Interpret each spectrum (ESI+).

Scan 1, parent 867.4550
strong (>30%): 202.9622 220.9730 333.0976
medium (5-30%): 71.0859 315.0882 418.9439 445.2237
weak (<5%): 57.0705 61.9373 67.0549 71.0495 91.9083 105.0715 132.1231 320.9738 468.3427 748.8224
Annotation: Best ion formula, uncertain: C40H76NaO14S2+. It comes off at 315 s.
Structure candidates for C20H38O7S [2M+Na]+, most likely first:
30% Docusate, CCCCC(CC)COC(=O)CC(C(=O)OCC(CC)CCCC)S(=O)(=O)O
70% something else
Assigned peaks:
71.0859 = C5H11+
57.0705 = C4H9+

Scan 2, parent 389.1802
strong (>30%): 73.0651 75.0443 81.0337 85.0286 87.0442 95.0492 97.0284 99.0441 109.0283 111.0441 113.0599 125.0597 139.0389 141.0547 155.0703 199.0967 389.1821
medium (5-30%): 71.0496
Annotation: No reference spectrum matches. Tentative formulas, best first: C18H29O9+, score 0.60. Top candidate: [M+H]+ of C18H28O9. Assuming C18H29O9+: peaks explained: 199.0967 C10H15O4+, 155.0703 C8H11O3+, 141.0547 C7H9O3+, 139.0389 C7H7O3+, 125.0597 C7H9O2+, 113.0599 C6H9O2+, 111.0441 C6H7O2+, 109.0283 C6H5O2+, 99.0441 C5H7O2+, 97.0284 C5H5O2+, 95.0492 C6H7O+, 87.0442 C4H7O2+, 85.0286 C4H5O2+, 81.0337 C5H5O+, 75.0443 C3H7O2+, 73.0651 C4H9O+, 71.0496 C4H7O+. It comes off at 313 s.

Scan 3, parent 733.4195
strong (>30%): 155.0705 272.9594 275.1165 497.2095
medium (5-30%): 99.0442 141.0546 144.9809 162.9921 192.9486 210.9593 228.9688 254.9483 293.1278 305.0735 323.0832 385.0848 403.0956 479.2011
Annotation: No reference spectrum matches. Formula: undetermined. Small ions: 155.0705 C8H11O3+, 141.0546 C7H9O3+, 99.0442 C5H7O2+. It comes off at 313 s.

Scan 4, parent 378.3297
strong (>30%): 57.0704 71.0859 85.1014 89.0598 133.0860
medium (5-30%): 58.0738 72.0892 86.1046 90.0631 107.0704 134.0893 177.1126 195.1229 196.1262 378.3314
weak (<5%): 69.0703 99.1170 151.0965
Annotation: Tentatively 2-[2-[2-(2-tridecoxyethoxy)ethoxy]ethoxy]ethanol, CCCCCCCCCCCCCOCCOCCOCCOCCO or a related isomer (C21H44O5, [M+H]+). Likely class: Organooxygen compounds. What was isolated is the M+1 isotope of that ion. It comes off at 350 s.

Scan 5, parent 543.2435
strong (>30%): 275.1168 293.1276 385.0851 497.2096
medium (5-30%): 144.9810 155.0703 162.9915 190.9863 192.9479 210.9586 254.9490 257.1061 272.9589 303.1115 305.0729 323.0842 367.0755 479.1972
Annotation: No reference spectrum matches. Formula: undetermined. Small ions: 155.0703 C8H11O3+. It comes off at 315 s.

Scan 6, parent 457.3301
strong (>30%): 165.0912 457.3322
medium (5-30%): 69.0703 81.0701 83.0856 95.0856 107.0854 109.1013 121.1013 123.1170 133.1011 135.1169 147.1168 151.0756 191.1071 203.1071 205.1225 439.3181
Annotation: Best ion formula, uncertain: C29H45O4+. Likely class: Prenol lipids. It comes off at 301 s.
Structure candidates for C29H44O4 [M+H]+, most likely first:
27% CC(=CCCC(C)=CCCC1(C)CCc2c(C)c(O)c(C)c(C)c2O1)CCC=C(CO)CO
7% CC(=CCCC1(C)CCc2c(C)c(O)c(C)c(C)c2O1)CCC=C(C)CCCC(C)C(=O)O (in silico)
66% something else
Assigned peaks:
457.3322 = C29H45O4+ precursor
205.1225 = C13H17O2+
203.1071 = C13H15O2+
191.1071 = C12H15O2+
165.0912 = C10H13O2+
151.0756 = C9H11O2+
147.1168 = C11H15+
135.1169 = C10H15+
133.1011 = C10H13+
123.1170 = C9H15+
121.1013 = C9H13+
109.1013 = C8H13+
107.0854 = C8H11+
95.0856 = C7H11+
83.0856 = C6H11+
81.0701 = C6H9+
69.0703 = C5H9+

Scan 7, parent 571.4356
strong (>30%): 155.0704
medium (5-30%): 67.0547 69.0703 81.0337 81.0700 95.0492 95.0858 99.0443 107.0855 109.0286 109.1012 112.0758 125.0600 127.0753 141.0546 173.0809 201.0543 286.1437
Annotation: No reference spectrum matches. Formula: undetermined. Small ions: 173.0809 C8H13O4+, 155.0704 C8H11O3+, 141.0546 C7H9O3+, 127.0753 C7H11O2+, 125.0600 C7H9O2+, 112.0758 C6H10NO+, 109.1012 C8H13+, 109.0286 C6H5O2+, 107.0855 C8H11+, 99.0443 C5H7O2+, 95.0858 C7H11+, 95.0492 C6H7O+, 81.0700 C6H9+, 81.0337 C5H5O+, 69.0703 C5H9+, 67.0547 C5H7+. It comes off at 317 s.

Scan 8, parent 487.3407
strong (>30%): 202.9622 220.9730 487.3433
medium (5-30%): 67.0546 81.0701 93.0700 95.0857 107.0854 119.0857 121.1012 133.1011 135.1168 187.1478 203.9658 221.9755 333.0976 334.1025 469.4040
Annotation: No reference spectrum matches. Formula: undetermined. Small ions: 135.1168 C10H15+, 133.1011 C10H13+, 121.1012 C9H13+, 119.0857 C9H11+, 107.0854 C8H11+, 95.0857 C7H11+, 93.0700 C7H9+, 81.0701 C6H9+, 67.0546 C5H7+. It comes off at 309 s.

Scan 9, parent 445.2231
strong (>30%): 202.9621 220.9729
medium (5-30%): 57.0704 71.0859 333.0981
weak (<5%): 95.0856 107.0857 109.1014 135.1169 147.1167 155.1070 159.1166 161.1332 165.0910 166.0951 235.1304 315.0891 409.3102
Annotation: [M+Na]+ of C20H38O7S, probably Docusate, CCCCC(CC)COC(=O)CC(C(=O)OCC(CC)CCCC)S(=O)(=O)O. Likely class: Fatty Acyls. It comes off at 309 s.
Structure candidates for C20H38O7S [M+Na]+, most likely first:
89% Docusate, CCCCC(CC)COC(=O)CC(C(=O)OCC(CC)CCCC)S(=O)(=O)O
11% something else
Assigned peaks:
333.0981 = C12H22NaO7S+
235.1304 = C12H20NaO3+
220.9729 = C4H6NaO7S+
202.9621 = C4H4NaO6S+
165.0910 = C10H13O2+
71.0859 = C5H11+
57.0704 = C4H9+

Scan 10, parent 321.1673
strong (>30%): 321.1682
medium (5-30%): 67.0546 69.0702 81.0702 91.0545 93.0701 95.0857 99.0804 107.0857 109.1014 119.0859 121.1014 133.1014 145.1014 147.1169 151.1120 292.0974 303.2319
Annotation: Best ion formula, uncertain: C16H26NaO5+. This spectrum alone may not be enough to confirm it. It comes off at 303 s.
Structure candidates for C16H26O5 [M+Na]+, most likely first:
6% CC1CCC2C(C)C(O)OC3OC4(C)CCC1C32COO4
4% Artemether, COC1OC2OC3(C)CCC4C(C)CCC(C1C)C24OO3
90% something else
Assigned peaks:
321.1682 = C16H26NaO5+ precursor
151.1120 = C10H15O+
147.1169 = C11H15+
145.1014 = C11H13+
133.1014 = C10H13+
121.1014 = C9H13+
119.0859 = C9H11+
109.1014 = C8H13+
107.0857 = C8H11+
99.0804 = C6H11O+
95.0857 = C7H11+
93.0701 = C7H9+
91.0545 = C7H7+
81.0702 = C6H9+
69.0702 = C5H9+
67.0546 = C5H7+

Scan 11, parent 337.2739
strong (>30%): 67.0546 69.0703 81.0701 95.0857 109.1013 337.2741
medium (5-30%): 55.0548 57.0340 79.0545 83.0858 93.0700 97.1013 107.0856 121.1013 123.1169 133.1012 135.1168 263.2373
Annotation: A weak lead: MG 18:2, C21H38O4, [M+H-H2O]+. It comes off at 362 s.
Assigned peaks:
337.2741 = C21H37O3+ precursor
263.2373 = C18H31O+
135.1168 = C10H15+
133.1012 = C10H13+
123.1169 = C9H15+
121.1013 = C9H13+
109.1013 = C8H13+
107.0856 = C8H11+
97.1013 = C7H13+
95.0857 = C7H11+
93.0700 = C7H9+
83.0858 = C6H11+
81.0701 = C6H9+
79.0545 = C6H7+
69.0703 = C5H9+
67.0546 = C5H7+
57.0340 = C3H5O+
55.0548 = C4H7+

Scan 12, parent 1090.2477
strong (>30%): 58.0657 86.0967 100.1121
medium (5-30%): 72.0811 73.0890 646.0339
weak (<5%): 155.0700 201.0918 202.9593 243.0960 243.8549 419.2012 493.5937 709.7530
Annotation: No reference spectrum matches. Formula: undetermined. Small ions: 100.1121 C6H14N+, 86.0967 C5H12N+, 72.0811 C4H10N+. Commonly read as 86.0967 (leucine or isoleucine immonium), though other structures fit. It comes off at 310 s.

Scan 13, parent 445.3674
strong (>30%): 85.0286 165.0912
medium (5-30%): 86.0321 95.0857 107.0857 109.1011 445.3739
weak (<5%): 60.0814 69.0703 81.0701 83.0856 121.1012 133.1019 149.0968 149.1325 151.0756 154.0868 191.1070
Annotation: Likely formula C29H48O3 ([M+H]+, ion C29H49O3+). Likely class: Prenol lipids. It comes off at 294 s.
Assigned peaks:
165.0912 = C10H13O2+
109.1011 = C8H13+
107.0857 = C8H11+
95.0857 = C7H11+
85.0286 = C4H5O2+
81.0701 = C6H9+
69.0703 = C5H9+

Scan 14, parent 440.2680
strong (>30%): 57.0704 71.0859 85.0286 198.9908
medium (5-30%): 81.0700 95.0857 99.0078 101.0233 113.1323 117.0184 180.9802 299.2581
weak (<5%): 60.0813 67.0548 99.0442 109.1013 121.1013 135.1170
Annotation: Tentatively Docusate, CCCCC(CC)COC(=O)CC(C(=O)OCC(CC)CCCC)S(=O)(=O)O (C20H38O7S, [M+NH4]+). It comes off at 310 s.
Structure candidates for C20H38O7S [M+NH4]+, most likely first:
57% Docusate, CCCCC(CC)COC(=O)CC(C(=O)OCC(CC)CCCC)S(=O)(=O)O
12% 1,4-di(octan-3-yloxy)-1,4-dioxobutane-2-sulfonic acid, CCCCCC(CC)OC(=O)CC(C(=O)OC(CC)CCCCC)S(=O)(=O)O
6% 1,4-di(octan-2-yloxy)-1,4-dioxobutane-2-sulfonic acid, CCCCCCC(C)OC(=O)CC(C(=O)OC(C)CCCCCC)S(=O)(=O)O
4% 1,4-bis(6-methylheptoxy)-1,4-dioxobutane-2-sulfonic acid, CC(C)CCCCCOC(=O)CC(C(=O)OCCCCCC(C)C)S(=O)(=O)O
4% CC(COC(=O)CC(C(=O)OCC(C)CC(C)(C)C)S(=O)(=O)O)CC(C)(C)C
17% something else
Assigned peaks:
299.2581 = C18H35O3+
198.9908 = C4H7O7S+
180.9802 = C4H5O6S+
121.1013 = C9H13+
117.0184 = C4H5O4+
113.1323 = C8H17+
101.0233 = C4H5O3+
99.0078 = C4H3O3+
95.0857 = C7H11+
85.0286 = C4H5O2+
81.0700 = C6H9+
71.0859 = C5H11+
57.0704 = C4H9+

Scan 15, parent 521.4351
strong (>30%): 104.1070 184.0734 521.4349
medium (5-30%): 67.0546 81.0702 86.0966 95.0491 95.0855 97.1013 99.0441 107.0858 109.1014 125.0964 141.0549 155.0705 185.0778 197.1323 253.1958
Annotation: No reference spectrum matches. Tentative formulas, best first: C28H61N2O4S+, score 0.12. Small ions: 155.0705 C8H11O3+, 141.0549 C7H9O3+, 125.0964 C8H13O+, 109.1014 C8H13+, 107.0858 C8H11+, 104.1070 C5H14NO+, 99.0441 C5H7O2+, 97.1013 C7H13+, 95.0855 C7H11+, 95.0491 C6H7O+, 86.0966 C5H12N+, 81.0702 C6H9+, 67.0546 C5H7+. Commonly read as 104.1070 (choline), though other structures fit. It comes off at 318 s.

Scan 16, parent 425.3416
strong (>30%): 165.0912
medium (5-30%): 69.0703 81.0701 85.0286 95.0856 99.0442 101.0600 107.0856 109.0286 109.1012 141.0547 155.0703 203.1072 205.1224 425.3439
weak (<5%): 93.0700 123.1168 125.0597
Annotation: Tentatively alpha-Tocotrienol, CC(C)=CCCC(C)=CCCC(C)=CCCC1(C)CCc2c(C)c(O)c(C)c(C)c2O1 (C29H44O2, [M+H]+). Likely class: Prenol lipids. It comes off at 308 s.
Structure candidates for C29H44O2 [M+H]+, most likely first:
61% alpha-Tocotrienol, CC(C)=CCCC(C)=CCCC(C)=CCCC1(C)CCc2c(C)c(O)c(C)c(C)c2O1
3% C=CC(=C(C)CCC=C(C)CCCC(C)C)C1(C)CCc2c(C)c(O)c(C)c(C)c2O1
36% something else
Assigned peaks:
425.3439 = C29H45O2+ precursor
205.1224 = C13H17O2+
203.1072 = C13H15O2+
165.0912 = C10H13O2+
125.0597 = C7H9O2+
123.1168 = C9H15+
109.1012 = C8H13+
109.0286 = C6H5O2+
107.0856 = C8H11+
101.0600 = C5H9O2+
99.0442 = C5H7O2+
95.0856 = C7H11+
93.0700 = C7H9+
85.0286 = C4H5O2+
81.0701 = C6H9+
69.0703 = C5H9+

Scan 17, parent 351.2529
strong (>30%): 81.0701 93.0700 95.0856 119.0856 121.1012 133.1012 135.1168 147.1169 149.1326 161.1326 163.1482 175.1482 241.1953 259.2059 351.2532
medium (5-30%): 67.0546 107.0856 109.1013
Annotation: Probably MG 18:4, C21H34O4, as [M+H]+. It comes off at 328 s.
Assigned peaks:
351.2532 = C21H35O4+ precursor
259.2059 = C18H27O+
241.1953 = C18H25+
175.1482 = C13H19+
163.1482 = C12H19+
161.1326 = C12H17+
149.1326 = C11H17+
147.1169 = C11H15+
135.1168 = C10H15+
133.1012 = C10H13+
121.1012 = C9H13+
119.0856 = C9H11+
109.1013 = C8H13+
107.0856 = C8H11+
95.0856 = C7H11+
93.0700 = C7H9+
81.0701 = C6H9+
67.0546 = C5H7+

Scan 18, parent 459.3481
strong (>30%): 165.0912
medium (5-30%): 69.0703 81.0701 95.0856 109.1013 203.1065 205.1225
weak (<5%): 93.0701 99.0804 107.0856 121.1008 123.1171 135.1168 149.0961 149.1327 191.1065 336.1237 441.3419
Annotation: Likely formula C29H46O4 ([M+H]+, ion C29H47O4+). Likely class: Prenol lipids. It comes off at 291 s.
Structure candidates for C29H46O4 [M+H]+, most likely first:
9% CC(=CCCC(C)CCCC(C)CCCC1(C)CCc2c(C)c(O)c(C)c(C)c2O1)C(=O)O (in silico)
7% Cc1c(C)c2c(c(C=O)c1O)CCC(C)(C(=O)CCC(C)CCCC(C)CCCC(C)C)O2
4% Cc1c(C)c2c(c(C)c1OCCCCC(=O)O)CCC(C)(C=CCC(C)CCCC(C)C)O2
80% something else
Assigned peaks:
205.1225 = C13H17O2+
203.1065 = C13H15O2+
165.0912 = C10H13O2+
135.1168 = C10H15+
123.1171 = C9H15+
109.1013 = C8H13+
107.0856 = C8H11+
95.0856 = C7H11+
81.0701 = C6H9+
69.0703 = C5H9+

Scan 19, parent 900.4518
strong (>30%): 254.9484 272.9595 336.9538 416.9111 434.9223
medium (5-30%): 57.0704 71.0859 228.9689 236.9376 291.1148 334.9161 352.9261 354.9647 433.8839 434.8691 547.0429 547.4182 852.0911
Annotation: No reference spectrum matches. Formula: undetermined. Small ions: 71.0859 C5H11+, 57.0704 C4H9+. It comes off at 313 s.

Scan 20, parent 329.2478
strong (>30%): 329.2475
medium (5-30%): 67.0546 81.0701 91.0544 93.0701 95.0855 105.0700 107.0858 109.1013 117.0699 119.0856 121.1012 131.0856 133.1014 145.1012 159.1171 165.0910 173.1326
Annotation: Probably FA 22:5;O, C22H34O3, as [M+H-H2O]+. It comes off at 323 s.
Assigned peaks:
329.2475 = C22H33O2+ precursor
173.1326 = C13H17+
165.0910 = C10H13O2+
159.1171 = C12H15+
145.1012 = C11H13+
133.1014 = C10H13+
131.0856 = C10H11+
121.1012 = C9H13+
119.0856 = C9H11+
117.0699 = C9H9+
109.1013 = C8H13+
107.0858 = C8H11+
105.0700 = C8H9+
95.0855 = C7H11+
93.0701 = C7H9+
91.0544 = C7H7+
81.0701 = C6H9+
67.0546 = C5H7+

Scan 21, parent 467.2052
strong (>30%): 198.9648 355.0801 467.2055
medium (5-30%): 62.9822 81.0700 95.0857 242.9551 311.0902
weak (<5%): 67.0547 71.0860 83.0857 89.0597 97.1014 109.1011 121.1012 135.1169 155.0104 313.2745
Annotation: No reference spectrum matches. Formula: undetermined. Small ions: 121.1012 C9H13+, 109.1011 C8H13+, 95.0857 C7H11+, 83.0857 C6H11+, 81.0700 C6H9+, 67.0547 C5H7+. It comes off at 322 s.

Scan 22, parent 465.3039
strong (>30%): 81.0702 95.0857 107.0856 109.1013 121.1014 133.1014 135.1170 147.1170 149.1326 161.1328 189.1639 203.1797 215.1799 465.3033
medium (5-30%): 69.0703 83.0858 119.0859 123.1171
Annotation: Likely formula C27H48O6S ([M+H-2H2O]+, ion C27H45O4S+). Likely class: Steroids and steroid derivatives. It comes off at 292 s.
Structure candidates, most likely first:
10% CC(CCCC(C)C1CCC2C3C(O)CC4CC(O)CCC4(C)C3CCC12C)COS(=O)(=O)O as [M+H-2H2O]+ (in silico)
7% CC(C)=CCCC(C)C1CCC2C3CC=C4CC(OS(=O)(=O)O)CCC4(C)C3CCC12C as [M+H]+
5% CC(C)C(CCC(C)C1CCC2C3C(O)CC4CC(O)CCC4(C)C3CCC12C)OS(=O)(=O)O as [M+H-2H2O]+
78% something else
Assigned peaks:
465.3033 = C27H45O4S+ precursor
215.1799 = C16H23+
203.1797 = C15H23+
189.1639 = C14H21+
161.1328 = C12H17+
149.1326 = C11H17+
147.1170 = C11H15+
135.1170 = C10H15+
133.1014 = C10H13+
123.1171 = C9H15+
121.1014 = C9H13+
119.0859 = C9H11+
109.1013 = C8H13+
107.0856 = C8H11+
95.0857 = C7H11+
83.0858 = C6H11+
81.0702 = C6H9+
69.0703 = C5H9+

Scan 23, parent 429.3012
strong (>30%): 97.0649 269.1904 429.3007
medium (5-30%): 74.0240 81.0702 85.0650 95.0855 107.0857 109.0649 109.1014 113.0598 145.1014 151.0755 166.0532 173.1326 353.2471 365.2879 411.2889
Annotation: Likely formula C27H40O4 ([M+H]+, ion C27H41O4+). It comes off at 326 s.
Assigned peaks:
429.3007 = C27H41O4+ precursor
411.2889 = C27H39O3+
353.2471 = C24H33O2+
269.1904 = C19H25O+
173.1326 = C13H17+
151.0755 = C9H11O2+
145.1014 = C11H13+
113.0598 = C6H9O2+
109.1014 = C8H13+
109.0649 = C7H9O+
107.0857 = C8H11+
97.0649 = C6H9O+
95.0855 = C7H11+
85.0650 = C5H9O+
81.0702 = C6H9+

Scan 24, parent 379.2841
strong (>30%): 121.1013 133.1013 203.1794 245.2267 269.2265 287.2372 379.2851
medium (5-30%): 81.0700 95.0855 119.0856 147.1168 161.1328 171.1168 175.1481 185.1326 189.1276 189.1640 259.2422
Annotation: Likely formula C23H38O4 ([M+H]+, ion C23H39O4+). Likely class: Glycerolipids. It comes off at 312 s.
Assigned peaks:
379.2851 = C23H39O4+ precursor
287.2372 = C20H31O+
269.2265 = C20H29+
259.2422 = C19H31+
245.2267 = C18H29+
203.1794 = C15H23+
189.1640 = C14H21+
189.1276 = C13H17O+
185.1326 = C14H17+
175.1481 = C13H19+
171.1168 = C13H15+
161.1328 = C12H17+
147.1168 = C11H15+
133.1013 = C10H13+
121.1013 = C9H13+
119.0856 = C9H11+
95.0855 = C7H11+
81.0700 = C6H9+

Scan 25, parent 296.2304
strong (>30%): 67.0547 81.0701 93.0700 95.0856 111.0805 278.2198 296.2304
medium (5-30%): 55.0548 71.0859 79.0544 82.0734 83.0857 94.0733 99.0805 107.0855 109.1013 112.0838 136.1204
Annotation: The ion is C18H31O3+. What was isolated is the M+1 isotope of that ion. It comes off at 322 s.

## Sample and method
Organism or sample type: Homo sapiens
MS platform: Q Exactive
Preparation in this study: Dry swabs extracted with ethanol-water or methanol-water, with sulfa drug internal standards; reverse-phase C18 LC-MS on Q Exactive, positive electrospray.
Material: feces swab
Method: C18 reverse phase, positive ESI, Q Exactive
Clinical group: Staphylococcus aureus device infection
Extract: ethanol-water (9:1)
Treatment: bacteriophage therapy with antibiotics
Time: day 3
Dataset: Bacteriophage
Repository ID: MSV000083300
